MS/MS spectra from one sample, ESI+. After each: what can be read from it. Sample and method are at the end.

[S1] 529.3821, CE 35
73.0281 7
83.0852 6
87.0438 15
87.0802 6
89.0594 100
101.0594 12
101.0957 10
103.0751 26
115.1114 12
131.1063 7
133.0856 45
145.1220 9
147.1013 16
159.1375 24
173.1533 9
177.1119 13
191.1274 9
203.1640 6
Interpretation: Likely multiply charged ion. This ion alone may not settle the call. The spectrum may be mixed. Retention time: 578 s.

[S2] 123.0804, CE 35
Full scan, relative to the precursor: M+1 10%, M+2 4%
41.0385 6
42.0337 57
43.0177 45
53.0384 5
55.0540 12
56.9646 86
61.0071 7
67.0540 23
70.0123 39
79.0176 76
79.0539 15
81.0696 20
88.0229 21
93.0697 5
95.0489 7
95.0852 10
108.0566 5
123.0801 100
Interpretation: Likely formula C8H10O ([M+H]+, ion C8H11O+). Retention time: 579 s.

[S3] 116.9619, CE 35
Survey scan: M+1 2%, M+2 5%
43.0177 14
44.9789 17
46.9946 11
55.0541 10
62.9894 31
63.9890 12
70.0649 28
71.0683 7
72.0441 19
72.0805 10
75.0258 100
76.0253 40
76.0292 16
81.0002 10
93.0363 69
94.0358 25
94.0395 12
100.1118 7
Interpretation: No formula scored well. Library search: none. Retention time: 580 s.

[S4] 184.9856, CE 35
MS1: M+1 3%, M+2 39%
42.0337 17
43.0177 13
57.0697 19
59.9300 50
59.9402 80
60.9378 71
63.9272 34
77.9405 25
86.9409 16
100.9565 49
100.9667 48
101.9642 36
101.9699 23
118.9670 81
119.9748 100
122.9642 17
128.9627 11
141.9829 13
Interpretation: Likely inorganic or metal-containing ion. Retention time: 580 s.

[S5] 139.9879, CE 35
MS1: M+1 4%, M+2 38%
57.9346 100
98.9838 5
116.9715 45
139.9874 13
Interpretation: Likely inorganic or metal-containing ion. Retention time: 581 s.

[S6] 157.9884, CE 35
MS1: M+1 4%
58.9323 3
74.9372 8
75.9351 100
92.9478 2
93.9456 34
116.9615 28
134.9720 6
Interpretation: Likely inorganic or metal-containing ion. Retention time: 581 s.

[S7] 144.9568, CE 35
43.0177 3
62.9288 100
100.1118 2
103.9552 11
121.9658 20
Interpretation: Likely inorganic or metal-containing ion. Retention time: 581 s.

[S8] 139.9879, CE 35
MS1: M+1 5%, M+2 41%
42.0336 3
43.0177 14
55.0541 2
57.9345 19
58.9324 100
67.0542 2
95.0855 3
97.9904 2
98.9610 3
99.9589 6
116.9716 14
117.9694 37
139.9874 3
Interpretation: Likely inorganic or metal-containing ion. Retention time: 581 s.

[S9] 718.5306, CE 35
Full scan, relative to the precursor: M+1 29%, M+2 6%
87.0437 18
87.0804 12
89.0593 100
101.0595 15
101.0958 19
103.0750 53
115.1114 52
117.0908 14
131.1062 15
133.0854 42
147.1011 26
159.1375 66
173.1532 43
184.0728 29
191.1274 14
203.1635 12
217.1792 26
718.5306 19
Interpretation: Tentatively CCCCCCCCCCCOCCOCCOCCOCCOCCOCCOCCOCCOCCOCCOCCOCCO or a related isomer (C35H72O13, [M+NH4]+). Retention time: 582 s.
Assigned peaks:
718.5306 precursor
217.1792 C12H25O3+
203.1635 C11H23O3+
191.1274 C9H19O4+
184.0728 C9H12O4+•
173.1532 C10H21O2+
159.1375 C9H19O2+
147.1011 C7H15O3+
133.0854 C6H13O3+
131.1062 C7H15O2+
117.0908 C6H13O2+
115.1114 C7H15O+
103.0750 C5H11O2+
101.0958 C6H13O+
101.0595 C5H9O2+
89.0593 C4H9O2+
87.0804 C5H11O+
87.0437 C4H7O2+

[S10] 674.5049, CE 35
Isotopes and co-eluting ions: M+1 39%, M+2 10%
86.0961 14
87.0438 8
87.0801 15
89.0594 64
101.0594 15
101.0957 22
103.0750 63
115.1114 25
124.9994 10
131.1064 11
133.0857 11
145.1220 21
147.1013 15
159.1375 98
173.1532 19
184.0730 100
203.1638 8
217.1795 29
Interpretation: Small ions: 173.1532 C10H21O2+, 159.1375 C9H19O2+, 147.1013 C7H15O3+, 145.1220 C8H17O2+, 133.0857 C6H13O3+, 131.1064 C7H15O2+, 115.1114 C7H15O+, 103.0750 C5H11O2+, 101.0957 C6H13O+, 101.0594 C5H9O2+, 89.0594 C4H9O2+, 87.0801 C5H11O+, 87.0438 C4H7O2+, 86.0961 C5H12N+. No formula scored well. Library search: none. Retention time: 582 s.

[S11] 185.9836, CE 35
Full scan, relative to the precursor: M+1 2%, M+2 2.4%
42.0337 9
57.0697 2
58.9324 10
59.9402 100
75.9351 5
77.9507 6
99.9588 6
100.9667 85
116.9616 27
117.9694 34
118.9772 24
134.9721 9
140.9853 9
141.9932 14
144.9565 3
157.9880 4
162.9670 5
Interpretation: Likely inorganic or metal-containing ion. Retention time: 583 s.

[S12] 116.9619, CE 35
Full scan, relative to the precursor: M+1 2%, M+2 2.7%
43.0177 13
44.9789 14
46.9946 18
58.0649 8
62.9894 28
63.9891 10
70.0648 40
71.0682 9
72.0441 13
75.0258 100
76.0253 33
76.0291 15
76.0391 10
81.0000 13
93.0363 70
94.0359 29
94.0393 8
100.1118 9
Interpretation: No formula scored well. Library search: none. Retention time: 583 s.

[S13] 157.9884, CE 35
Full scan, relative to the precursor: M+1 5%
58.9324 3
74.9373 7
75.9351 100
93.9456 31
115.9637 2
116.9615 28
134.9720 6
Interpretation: Likely inorganic or metal-containing ion. Retention time: 584 s.

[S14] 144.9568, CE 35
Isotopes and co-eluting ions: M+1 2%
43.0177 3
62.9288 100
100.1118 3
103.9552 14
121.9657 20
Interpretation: Likely inorganic or metal-containing ion. Retention time: 584 s.

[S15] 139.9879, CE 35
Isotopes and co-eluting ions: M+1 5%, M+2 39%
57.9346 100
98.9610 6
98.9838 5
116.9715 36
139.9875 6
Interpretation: Likely inorganic or metal-containing ion. Retention time: 585 s.

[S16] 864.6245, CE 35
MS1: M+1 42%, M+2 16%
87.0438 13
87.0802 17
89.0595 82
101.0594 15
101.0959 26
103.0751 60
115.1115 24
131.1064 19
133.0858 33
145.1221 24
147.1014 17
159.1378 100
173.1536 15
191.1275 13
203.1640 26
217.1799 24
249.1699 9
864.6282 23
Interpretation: Small ions: 173.1536 C10H21O2+, 159.1378 C9H19O2+, 147.1014 C7H15O3+, 145.1221 C8H17O2+, 133.0858 C6H13O3+, 131.1064 C7H15O2+, 115.1115 C7H15O+, 103.0751 C5H11O2+, 101.0959 C6H13O+, 101.0594 C5H9O2+, 89.0595 C4H9O2+, 87.0802 C5H11O+, 87.0438 C4H7O2+. No formula scored well. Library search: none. Retention time: 585 s.

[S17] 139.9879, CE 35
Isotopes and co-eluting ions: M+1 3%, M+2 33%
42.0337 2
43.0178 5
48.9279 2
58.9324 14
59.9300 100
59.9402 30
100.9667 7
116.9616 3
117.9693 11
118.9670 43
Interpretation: Likely inorganic or metal-containing ion. Retention time: 585 s.

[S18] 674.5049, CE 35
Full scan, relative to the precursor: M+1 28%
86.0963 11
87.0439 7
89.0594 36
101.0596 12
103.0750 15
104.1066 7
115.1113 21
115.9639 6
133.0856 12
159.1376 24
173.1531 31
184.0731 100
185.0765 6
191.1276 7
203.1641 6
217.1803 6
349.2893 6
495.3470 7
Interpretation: Small ions: 173.1531 C10H21O2+, 159.1376 C9H19O2+, 133.0856 C6H13O3+, 115.1113 C7H15O+, 104.1066 C5H14NO+, 103.0750 C5H11O2+, 101.0596 C5H9O2+, 89.0594 C4H9O2+, 87.0439 C4H7O2+, 86.0963 C5H12N+. No formula scored well. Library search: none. Retention time: 585 s.

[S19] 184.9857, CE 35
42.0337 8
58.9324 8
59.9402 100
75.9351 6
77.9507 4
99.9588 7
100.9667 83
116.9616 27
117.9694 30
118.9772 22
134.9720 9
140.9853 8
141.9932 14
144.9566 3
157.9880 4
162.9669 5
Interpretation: Likely inorganic or metal-containing ion. Retention time: 586 s.

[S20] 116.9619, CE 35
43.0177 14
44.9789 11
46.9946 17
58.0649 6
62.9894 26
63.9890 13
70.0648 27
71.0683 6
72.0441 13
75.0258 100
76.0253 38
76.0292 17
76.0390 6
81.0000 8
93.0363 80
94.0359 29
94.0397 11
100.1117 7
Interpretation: No formula scored well. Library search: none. Retention time: 586 s.

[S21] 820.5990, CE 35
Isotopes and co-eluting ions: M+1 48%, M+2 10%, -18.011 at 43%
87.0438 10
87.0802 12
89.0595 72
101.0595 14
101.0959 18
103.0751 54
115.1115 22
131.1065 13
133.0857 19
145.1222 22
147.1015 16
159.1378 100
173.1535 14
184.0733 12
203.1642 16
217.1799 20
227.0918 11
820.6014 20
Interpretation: Tentative composition C40H86NO15+. The call may need more than this one scan. Retention time: 588 s.
Assigned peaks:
820.6014 precursor
217.1799 C12H25O3+
203.1642 C11H23O3+
184.0733 C9H12O4+•
173.1535 C10H21O2+
159.1378 C9H19O2+
147.1015 C7H15O3+
145.1222 C8H17O2+
133.0857 C6H13O3+
131.1065 C7H15O2+
115.1115 C7H15O+
103.0751 C5H11O2+
101.0959 C6H13O+
101.0595 C5H9O2+
89.0595 C4H9O2+
87.0802 C5H11O+
87.0438 C4H7O2+
Ranked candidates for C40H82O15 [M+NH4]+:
39% CCCCCCCCCCCCOCCOCCOCCOCCOCCOCCOCCOCCOCCOCCOCCOCCOCCOCCO
61% not listed

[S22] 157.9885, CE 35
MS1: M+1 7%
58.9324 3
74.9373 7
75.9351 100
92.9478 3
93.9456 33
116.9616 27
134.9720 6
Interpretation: Likely inorganic or metal-containing ion. Retention time: 588 s.

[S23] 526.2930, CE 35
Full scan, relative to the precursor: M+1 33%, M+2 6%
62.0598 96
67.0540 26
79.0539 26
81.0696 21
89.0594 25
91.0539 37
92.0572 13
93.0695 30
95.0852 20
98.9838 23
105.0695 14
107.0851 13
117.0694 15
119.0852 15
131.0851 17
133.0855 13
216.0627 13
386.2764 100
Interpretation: Tentative composition C27H45NO7P+. Retention time: 588 s.
Assigned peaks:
216.0627 C5H15NO6P+
131.0851 C10H11+
119.0852 C9H11+
117.0694 C9H9+
107.0851 C8H11+
105.0695 C8H9+
98.9838 H4O4P+
95.0852 C7H11+
93.0695 C7H9+
91.0539 C7H7+
81.0696 C6H9+
79.0539 C6H7+
67.0540 C5H7+
62.0598 C2H8NO+

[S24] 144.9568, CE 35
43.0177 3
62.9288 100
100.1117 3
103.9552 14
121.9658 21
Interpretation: Likely inorganic or metal-containing ion. Retention time: 588 s.

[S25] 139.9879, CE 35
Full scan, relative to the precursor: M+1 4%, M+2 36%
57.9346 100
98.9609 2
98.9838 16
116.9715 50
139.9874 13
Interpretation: Likely inorganic or metal-containing ion. Retention time: 588 s.

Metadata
Species: Homo sapiens
Acquired on: Thermo Orbitrap Fusion Lumos Tribrid
Clinical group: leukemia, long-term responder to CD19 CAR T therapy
Treatment: CD19 CAR T cell therapy
Material: bone marrow serum
Method: reversed-phase positive
Time: day 28 after CAR T infusion
Sample: outcome: Long-term responders
Title: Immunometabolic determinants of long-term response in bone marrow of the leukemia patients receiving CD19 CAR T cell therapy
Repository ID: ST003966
